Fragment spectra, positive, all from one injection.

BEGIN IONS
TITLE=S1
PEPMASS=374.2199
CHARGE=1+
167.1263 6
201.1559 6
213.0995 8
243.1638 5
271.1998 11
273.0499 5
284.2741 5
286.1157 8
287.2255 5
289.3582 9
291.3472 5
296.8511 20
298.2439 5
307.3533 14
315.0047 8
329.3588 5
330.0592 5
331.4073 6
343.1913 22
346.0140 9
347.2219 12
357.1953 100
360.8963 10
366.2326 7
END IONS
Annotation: Tentative formulas, best first: C17H33N3O4P+ 0.43. tR 2384 s. CE 35.

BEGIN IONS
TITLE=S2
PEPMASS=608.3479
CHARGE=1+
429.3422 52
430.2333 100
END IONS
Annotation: Unassigned. tR 2395 s. CE 35.

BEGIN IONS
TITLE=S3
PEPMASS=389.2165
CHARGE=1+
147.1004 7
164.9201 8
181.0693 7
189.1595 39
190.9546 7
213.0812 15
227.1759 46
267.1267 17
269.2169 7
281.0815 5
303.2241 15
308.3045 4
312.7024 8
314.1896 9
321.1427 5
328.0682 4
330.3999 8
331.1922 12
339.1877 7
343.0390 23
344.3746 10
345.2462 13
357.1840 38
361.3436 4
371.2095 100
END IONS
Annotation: Tentative formulas, best first: C20H29N4O4+ 0.37. tR 2404 s. CE 35.

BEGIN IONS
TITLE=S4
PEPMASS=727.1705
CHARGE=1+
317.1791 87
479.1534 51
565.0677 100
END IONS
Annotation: Tentative formulas, best first: C25H36N4O19P+ 0.22. tR 2410 s. CE 35.

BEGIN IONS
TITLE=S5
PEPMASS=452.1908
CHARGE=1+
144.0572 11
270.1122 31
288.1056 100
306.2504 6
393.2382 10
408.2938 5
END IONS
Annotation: No annotation. tR 2412 s. CE 35.

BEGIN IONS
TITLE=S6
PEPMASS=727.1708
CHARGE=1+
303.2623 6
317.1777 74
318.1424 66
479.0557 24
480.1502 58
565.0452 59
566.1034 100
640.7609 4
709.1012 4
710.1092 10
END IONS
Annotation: Tentative formulas, best first: C25H36N4O19P+ 0.16. tR 2415 s. CE 35.

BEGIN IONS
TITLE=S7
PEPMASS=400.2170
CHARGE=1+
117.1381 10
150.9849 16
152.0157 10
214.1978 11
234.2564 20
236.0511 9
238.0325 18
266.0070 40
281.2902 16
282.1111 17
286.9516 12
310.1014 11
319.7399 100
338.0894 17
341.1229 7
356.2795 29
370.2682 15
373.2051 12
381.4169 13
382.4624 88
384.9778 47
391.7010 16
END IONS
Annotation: Losses from the precursor: HCN to 373.2051. tR 2420 s. CE 35.

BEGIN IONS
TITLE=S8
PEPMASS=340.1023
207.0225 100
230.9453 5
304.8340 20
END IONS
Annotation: Tentative formulas, best first: C19H16ClFN3+ 0.16. tR 2475 s. CE 35.

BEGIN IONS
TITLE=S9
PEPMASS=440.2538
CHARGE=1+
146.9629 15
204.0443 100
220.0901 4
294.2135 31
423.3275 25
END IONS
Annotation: Ion formula probably C25H34N3O4+. This scan alone may not settle the call. tR 2475 s. CE 35.

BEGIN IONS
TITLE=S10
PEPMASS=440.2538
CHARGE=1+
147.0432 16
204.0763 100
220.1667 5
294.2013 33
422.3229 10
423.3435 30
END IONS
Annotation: Ion formula probably C25H34N3O4+. This scan alone may not settle the call. tR 2476 s. CE 35.
Assigned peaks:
204.0763 C10H10N3O2+

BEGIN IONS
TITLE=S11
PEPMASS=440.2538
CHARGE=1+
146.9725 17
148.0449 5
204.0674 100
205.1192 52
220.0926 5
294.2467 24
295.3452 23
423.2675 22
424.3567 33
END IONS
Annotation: Ion formula probably C25H34N3O4+. This scan alone may not settle the call. tR 2481 s. CE 35.
Assigned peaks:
204.0674 C14H8N2+•
205.1192 C8H17N2O4+

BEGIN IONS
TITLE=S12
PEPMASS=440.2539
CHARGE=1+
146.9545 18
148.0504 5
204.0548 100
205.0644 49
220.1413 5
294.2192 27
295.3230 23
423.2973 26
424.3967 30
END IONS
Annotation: Ion formula probably C25H34N3O4+. This scan alone may not settle the call. tR 2482 s. CE 35.
Assigned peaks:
148.0504 C7H6N3O+
205.0644 C15H9O+
294.2192 C18H30O3+•

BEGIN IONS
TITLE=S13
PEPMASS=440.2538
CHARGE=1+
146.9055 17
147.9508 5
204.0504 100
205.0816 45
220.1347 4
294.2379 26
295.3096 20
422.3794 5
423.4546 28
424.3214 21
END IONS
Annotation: Ion formula probably C25H34N3O4+. This scan alone may not settle the call. Much of the strong signal is not assigned to this ion. tR 2484 s. CE 35.

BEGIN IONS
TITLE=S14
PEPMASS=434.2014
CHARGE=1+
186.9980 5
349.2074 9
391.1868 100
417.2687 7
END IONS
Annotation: No confident match or formula. tR 2486 s. CE 35.

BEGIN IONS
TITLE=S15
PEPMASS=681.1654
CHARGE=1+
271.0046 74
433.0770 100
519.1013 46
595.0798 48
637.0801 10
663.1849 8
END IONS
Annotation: Tentative formulas, best first: C24H34N4O17P+ 0.17. tR 2514 s. CE 35.

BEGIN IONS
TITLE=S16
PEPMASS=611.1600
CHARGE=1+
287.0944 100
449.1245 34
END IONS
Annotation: Ion formula C27H31O16+; adduct and structure open. Much of the strong signal is not assigned to this ion. tR 2519 s. CE 35.

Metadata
Listed for the study as a whole: Petroselinum crispum, blank sample
MS platform: LTQ-FT (Thermo Fisher Scientific)
Sample metadata: cultivar: Paramount; organism: Petroselinum crispum; tissue: shoot; treatment: greenhouse grown
Data set: LC-MS analysis of parsley
Accession: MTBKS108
